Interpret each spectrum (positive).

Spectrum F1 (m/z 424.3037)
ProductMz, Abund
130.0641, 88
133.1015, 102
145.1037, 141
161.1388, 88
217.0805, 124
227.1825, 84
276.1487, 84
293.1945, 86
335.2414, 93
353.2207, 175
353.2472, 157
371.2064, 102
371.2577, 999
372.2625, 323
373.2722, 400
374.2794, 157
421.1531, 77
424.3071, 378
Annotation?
Tentatively 3-alpha-7-beta-12-keto, CC(CCC(=O)O)C1CCC2C3C(O)CC4CC(O)CCC4(C)C3CC(=O)C12C or a related isomer (C24H38O5, [M+NH4]+). Likely class: Steroids and steroid derivatives. This scan alone may not settle the call. RT 4.6 min.
Annotated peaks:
  m/z 424.3071 C24H42NO5+ precursor
  m/z 371.2577 C24H35O3+
  m/z 353.2472 C24H33O2+
  m/z 353.2207 C19H31NO5+•
  m/z 133.1015 C10H13+
Candidates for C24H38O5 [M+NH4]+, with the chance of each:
  3-alpha-7-beta-12-keto, CC(CCC(=O)O)C1CCC2C3C(O)CC4CC(O)CCC4(C)C3CC(=O)C12C, p=23%
  7-Ketodeoxycholic acid, CC(CCC(=O)O)C1CCC2C3C(=O)CC4CC(O)CCC4(C)C3CC(O)C12C, p=15%
  3beta,7alpha,12alpha-Trihydroxychol-5-en-24-oic Acid, CC(CCC(=O)O)C1CCC2C3C(O)C=C4CC(O)CCC4(C)C3CC(O)C12C, p=4%
  3-Dehydrocholic acid, CC(CCC(=O)O)C1CCC2C3C(O)CC4CC(=O)CCC4(C)C3CC(O)C12C, p=3%
  none of these, p=55%

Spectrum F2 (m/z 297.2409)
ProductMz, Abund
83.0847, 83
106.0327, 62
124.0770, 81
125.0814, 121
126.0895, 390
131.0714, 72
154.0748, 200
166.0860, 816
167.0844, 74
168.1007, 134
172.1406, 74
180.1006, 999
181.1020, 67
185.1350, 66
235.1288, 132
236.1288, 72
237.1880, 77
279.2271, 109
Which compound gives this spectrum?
The ion is C18H33O3+. This scan alone may not settle the call. Much of the strong signal is not assigned to this ion. RT 4.8 min.

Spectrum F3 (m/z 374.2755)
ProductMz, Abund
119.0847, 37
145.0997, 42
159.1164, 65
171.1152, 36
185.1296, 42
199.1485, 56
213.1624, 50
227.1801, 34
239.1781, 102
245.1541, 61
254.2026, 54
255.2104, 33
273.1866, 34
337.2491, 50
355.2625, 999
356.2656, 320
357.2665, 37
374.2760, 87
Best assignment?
Tentative composition C24H37O3+. The selected precursor is its M+1 isotope peak. RT 4.7 min.

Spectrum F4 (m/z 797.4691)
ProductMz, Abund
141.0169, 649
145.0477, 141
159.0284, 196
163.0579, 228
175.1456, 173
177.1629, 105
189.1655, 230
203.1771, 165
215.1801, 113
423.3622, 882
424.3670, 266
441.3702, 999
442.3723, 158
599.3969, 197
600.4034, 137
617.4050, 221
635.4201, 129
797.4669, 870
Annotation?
Tentatively Soyasaponin III, CC1(C)CC(O)C2(C)CCC3(C)C(=CCC4C5(C)CCC(OC6OC(C(=O)O)C(O)C(O)C6OC6OC(CO)C(O)C(O)C6O)C(C)(CO)C5CCC43C)C2C1 or a related isomer (C42H68O14, [M+H]+). RT 4.8 min.
Annotated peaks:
  m/z 797.4669 C42H69O14+ precursor
  m/z 617.4050 C36H57O8+
  m/z 441.3702 C30H49O2+
  m/z 423.3622 C30H47O+
  m/z 215.1801 C16H23+
  m/z 177.1629 C13H21+
  m/z 159.0284 C6H7O5+
Candidates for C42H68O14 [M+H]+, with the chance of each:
  Soyasaponin III, CC1(C)CC(O)C2(C)CCC3(C)C(=CCC4C5(C)CCC(OC6OC(C(=O)O)C(O)C(O)C6OC6OC(CO)C(O)C(O)C6O)C(C)(CO)C5CCC43C)C2C1, p=33%
  CC1(C)CC2C3=CCC4C5(C)CCC(OC6OC(C(=O)O)C(O)C(O)C6OC6OC(CO)C(O)C(O)C6O)C(C)(CO)C5CCC4(C)C3(C)CCC2(C)CC1O, p=3%
  none of these, p=64%

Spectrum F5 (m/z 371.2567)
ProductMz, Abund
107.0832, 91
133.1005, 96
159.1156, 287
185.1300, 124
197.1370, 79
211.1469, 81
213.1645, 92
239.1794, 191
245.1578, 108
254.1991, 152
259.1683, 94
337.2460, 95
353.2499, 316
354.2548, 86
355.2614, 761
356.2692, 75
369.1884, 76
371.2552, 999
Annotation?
The ion is C24H35O3+. This scan alone may not settle the call. RT 4.6 min.

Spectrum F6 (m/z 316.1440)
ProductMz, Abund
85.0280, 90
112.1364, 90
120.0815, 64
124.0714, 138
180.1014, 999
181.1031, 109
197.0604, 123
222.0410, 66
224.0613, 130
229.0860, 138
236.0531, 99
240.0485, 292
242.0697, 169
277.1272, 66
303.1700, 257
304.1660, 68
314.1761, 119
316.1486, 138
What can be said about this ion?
By mass alone: 120.0815 C8H10N+, 85.0280 C4H5O2+. Formula: undetermined. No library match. RT 4.7 min.

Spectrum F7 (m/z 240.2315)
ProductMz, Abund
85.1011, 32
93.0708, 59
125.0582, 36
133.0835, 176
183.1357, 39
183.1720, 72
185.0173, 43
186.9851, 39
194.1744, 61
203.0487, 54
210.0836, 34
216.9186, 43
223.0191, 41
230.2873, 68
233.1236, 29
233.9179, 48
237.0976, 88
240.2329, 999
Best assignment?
Tentative composition C15H30NO+. This scan alone may not settle the call. RT 4.7 min.

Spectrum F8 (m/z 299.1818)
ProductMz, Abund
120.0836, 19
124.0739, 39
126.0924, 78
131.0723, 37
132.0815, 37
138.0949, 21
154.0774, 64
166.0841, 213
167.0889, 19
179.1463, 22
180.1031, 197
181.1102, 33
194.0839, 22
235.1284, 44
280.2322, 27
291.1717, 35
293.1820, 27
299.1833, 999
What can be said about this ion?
Tentative composition C14H28NaO5+. This ion alone may not settle the call. RT 4.8 min.

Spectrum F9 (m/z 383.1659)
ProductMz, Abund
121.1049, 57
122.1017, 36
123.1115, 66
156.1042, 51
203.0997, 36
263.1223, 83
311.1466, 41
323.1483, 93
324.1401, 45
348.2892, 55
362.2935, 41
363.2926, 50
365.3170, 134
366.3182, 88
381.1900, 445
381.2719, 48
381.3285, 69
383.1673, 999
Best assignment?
Tentative composition C17H28NaO8+. This scan alone may not settle the call. RT 4.6 min.

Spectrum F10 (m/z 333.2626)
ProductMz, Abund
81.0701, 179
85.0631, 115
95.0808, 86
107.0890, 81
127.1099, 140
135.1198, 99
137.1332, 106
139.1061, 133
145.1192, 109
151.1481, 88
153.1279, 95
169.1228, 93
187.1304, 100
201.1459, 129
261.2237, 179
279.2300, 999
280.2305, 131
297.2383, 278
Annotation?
Tentative composition C18H37O5+. This scan alone may not settle the call. RT 4.8 min.

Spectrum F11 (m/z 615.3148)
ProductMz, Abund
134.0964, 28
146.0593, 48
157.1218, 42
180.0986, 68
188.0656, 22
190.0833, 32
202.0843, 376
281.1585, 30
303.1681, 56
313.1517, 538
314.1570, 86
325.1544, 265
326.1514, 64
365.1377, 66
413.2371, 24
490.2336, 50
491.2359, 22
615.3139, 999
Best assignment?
[M+Na]+ of C33H44N4O6; best candidate, uncertain: Urobilinogen, CCC1=C(C)C(Cc2[nH]c(Cc3[nH]c(CC4NC(=O)C(C)=C4CC)c(C)c3CCC(=O)O)c(CCC(=O)O)c2C)NC1=O. Likely class: Tetrapyrroles and derivatives. RT 4.7 min.
Annotated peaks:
  m/z 615.3139 C33H44N4NaO6+ precursor
  m/z 190.0833 C9H13NNaO2+
  m/z 188.0656 C6H10N3O4+
  m/z 157.1218 C9H17O2+
  m/z 146.0593 C9H8NO+
  m/z 134.0964 C9H12N+
Candidates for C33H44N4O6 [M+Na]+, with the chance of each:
  Urobilinogen, CCC1=C(C)C(Cc2[nH]c(Cc3[nH]c(CC4NC(=O)C(C)=C4CC)c(C)c3CCC(=O)O)c(CCC(=O)O)c2C)NC1=O, p=64%
  CCC1=C(C)C(Cc2[nH]c(Cc3[nH]c(CC4NC(=O)C(CC)=C4C)c(C)c3CCC(=O)O)c(CCC(=O)O)c2C)NC1=O, p=9%
  none of these, p=27%

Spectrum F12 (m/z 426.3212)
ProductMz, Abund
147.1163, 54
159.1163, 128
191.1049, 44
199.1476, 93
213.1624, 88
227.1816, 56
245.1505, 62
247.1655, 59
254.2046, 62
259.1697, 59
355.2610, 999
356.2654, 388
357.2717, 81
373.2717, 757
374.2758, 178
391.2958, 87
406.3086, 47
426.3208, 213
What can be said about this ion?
[M+NH4]+ of C24H40O5; probably cholic acid, CC(CCC(=O)O)C1CCC2C3C(O)CC4CC(O)CCC4(C)C3CC(O)C12C or a near isomer. This scan alone may not settle the call. RT 4.7 min.
Annotated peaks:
  m/z 426.3208 C24H44NO5+ precursor
  m/z 373.2717 C24H37O3+
  m/z 355.2610 C24H35O2+
  m/z 213.1624 C16H21+
  m/z 199.1476 C15H19+
  m/z 159.1163 C12H15+
  m/z 147.1163 C11H15+
Candidates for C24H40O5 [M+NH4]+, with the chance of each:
  cholic acid, CC(CCC(=O)O)C1CCC2C3C(O)CC4CC(O)CCC4(C)C3CC(O)C12C, p=13%
  Muricholic acid, CC(CCC(=O)O)C1CCC2C3C(O)C(O)C4CC(O)CCC4(C)C3CCC12C, p=5%
  1,3,12-Trihydroxycholan-24-oic acid, CC(CCC(=O)O)C1CCC2C3CCC4CC(O)CC(O)C4(C)C3CC(O)C12C, p=4%
  none of these, p=78%

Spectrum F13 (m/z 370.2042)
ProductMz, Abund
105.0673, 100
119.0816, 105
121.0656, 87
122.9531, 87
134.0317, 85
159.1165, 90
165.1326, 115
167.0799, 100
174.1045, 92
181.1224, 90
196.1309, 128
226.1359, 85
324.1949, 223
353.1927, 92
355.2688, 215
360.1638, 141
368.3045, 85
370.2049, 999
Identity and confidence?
Tentative composition C19H32NO4S+. This scan alone may not settle the call. RT 4.7 min.

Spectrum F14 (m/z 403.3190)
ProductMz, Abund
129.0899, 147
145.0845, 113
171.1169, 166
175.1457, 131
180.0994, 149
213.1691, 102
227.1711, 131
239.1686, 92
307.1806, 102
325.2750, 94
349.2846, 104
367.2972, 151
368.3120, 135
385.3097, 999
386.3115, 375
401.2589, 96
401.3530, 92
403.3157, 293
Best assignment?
Tentative composition C26H43O3+. RT 4.6 min.
Annotated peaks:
  m/z 403.3157 C26H43O3+ precursor
  m/z 385.3097 C26H41O2+
  m/z 367.2972 C26H39O+
  m/z 325.2750 C20H37O3+
  m/z 171.1169 C13H15+
  m/z 129.0899 C7H13O2+

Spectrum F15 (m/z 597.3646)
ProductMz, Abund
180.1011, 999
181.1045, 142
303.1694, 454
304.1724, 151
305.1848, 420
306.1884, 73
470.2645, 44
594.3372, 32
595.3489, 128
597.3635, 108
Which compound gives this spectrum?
[M+H]+ of C33H48N4O6; best candidate, uncertain: Stercobilinogen, CCC1C(=O)NC(Cc2[nH]c(Cc3[nH]c(CC4NC(=O)C(C)C4CC)c(C)c3CCC(=O)O)c(CCC(=O)O)c2C)C1C. Likely class: Tetrapyrroles and derivatives. RT 4.8 min.
Annotated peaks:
  m/z 597.3635 C33H49N4O6+ precursor
  m/z 470.2645 C26H36N3O5+
  m/z 305.1848 C17H25N2O3+
  m/z 303.1694 C17H23N2O3+
  m/z 180.1011 C10H14NO2+
Candidates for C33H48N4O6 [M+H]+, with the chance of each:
  Stercobilinogen, CCC1C(=O)NC(Cc2[nH]c(Cc3[nH]c(CC4NC(=O)C(C)C4CC)c(C)c3CCC(=O)O)c(CCC(=O)O)c2C)C1C, p=55%
  none of these, p=45%

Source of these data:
Sample origin: Homo sapiens
Mass spectrometer: maXis
Study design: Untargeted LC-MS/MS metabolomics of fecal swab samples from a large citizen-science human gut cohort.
Clinical group: unhealthy (not otherwise specified)
Extract: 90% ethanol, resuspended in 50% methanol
Material: feces
Dataset: AmericanGut3K dataset
Repository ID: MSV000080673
